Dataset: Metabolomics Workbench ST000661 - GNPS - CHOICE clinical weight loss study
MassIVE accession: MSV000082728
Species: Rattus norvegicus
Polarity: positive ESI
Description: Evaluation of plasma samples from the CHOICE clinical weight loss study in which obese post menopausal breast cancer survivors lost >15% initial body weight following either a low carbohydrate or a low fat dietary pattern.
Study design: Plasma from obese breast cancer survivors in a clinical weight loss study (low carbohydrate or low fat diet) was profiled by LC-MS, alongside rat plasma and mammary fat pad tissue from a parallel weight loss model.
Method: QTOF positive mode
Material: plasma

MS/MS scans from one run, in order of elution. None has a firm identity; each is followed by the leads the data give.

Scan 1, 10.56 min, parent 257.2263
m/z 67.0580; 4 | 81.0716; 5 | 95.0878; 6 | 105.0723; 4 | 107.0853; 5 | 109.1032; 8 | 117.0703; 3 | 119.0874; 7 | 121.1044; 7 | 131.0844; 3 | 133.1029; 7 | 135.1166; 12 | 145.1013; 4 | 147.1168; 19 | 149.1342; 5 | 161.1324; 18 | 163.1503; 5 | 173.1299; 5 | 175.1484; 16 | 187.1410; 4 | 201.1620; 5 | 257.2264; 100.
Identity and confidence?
The ion is C19H29+. A better scan would help confirm this.

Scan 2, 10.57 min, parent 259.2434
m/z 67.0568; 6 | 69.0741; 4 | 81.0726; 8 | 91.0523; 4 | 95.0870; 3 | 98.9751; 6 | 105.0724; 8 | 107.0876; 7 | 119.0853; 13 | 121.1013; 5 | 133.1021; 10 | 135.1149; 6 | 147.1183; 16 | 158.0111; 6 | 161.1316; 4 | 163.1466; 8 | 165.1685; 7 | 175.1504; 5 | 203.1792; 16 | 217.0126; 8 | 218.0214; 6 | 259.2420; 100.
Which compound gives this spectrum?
Ion formula probably C19H31+. A better scan would help confirm this.

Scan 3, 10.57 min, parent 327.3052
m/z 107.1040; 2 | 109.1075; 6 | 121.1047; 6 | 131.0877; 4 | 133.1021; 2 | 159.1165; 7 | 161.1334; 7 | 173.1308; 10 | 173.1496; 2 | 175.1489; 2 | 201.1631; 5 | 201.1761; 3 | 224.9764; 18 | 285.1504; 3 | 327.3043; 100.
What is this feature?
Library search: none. No confident formula. By mass alone: 161.1334 C12H17+, 159.1165 C12H15+, 133.1021 C10H13+.

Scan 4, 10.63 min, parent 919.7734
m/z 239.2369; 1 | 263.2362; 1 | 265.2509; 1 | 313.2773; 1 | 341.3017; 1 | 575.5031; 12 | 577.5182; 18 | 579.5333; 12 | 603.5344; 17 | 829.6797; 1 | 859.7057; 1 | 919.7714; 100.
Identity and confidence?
Ion formula probably C58H104NaO6+.
Assigned peaks: m/z 239.2369 C16H31O+ | m/z 265.2509 C16H34NaO+ | m/z 919.7714 C58H104NaO6+ precursor

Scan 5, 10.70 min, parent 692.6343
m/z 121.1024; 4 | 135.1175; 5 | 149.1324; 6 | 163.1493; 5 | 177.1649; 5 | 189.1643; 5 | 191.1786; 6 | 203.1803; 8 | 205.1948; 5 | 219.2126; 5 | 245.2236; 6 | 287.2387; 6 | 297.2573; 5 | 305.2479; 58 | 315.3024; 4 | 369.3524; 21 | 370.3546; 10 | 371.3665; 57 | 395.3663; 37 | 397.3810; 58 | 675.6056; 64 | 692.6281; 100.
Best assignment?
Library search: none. No confident formula. By mass alone: 149.1324 C11H17+, 135.1175 C10H15+.

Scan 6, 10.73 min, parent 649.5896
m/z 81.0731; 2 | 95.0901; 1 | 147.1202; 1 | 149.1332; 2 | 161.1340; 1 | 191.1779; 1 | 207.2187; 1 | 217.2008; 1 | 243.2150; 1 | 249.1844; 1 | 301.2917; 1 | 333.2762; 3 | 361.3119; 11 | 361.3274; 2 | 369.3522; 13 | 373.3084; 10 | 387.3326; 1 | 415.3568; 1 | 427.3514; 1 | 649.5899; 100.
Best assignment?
A weak lead: CE 18:2, C45H76O2, [M+H]+. A better scan would help confirm this. Confidence 0.54.
Assigned peaks: m/z 149.1332 C11H17+ | m/z 249.1844 C16H25O2+ | m/z 361.3119 C24H41O2+ | m/z 369.3522 C27H45+ | m/z 415.3568 C28H47O2+ | m/z 649.5899 C45H77O2+ precursor

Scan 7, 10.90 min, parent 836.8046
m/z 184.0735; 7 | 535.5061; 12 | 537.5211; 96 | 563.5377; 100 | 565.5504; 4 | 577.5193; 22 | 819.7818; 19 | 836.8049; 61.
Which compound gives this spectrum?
Ion formula probably C53H106NO5+. A better scan would help confirm this.

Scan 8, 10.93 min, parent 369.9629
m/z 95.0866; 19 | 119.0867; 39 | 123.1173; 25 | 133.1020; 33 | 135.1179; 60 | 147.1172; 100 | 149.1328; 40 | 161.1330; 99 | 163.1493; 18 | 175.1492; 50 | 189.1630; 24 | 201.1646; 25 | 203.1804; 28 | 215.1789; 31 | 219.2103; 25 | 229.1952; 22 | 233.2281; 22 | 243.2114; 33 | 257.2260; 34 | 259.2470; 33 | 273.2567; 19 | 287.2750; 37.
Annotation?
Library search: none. No confident formula. By mass alone: 163.1493 C12H19+, 161.1330 C12H17+, 149.1328 C11H17+, 147.1172 C11H15+, 133.1020 C10H13+, 123.1173 C9H15+.
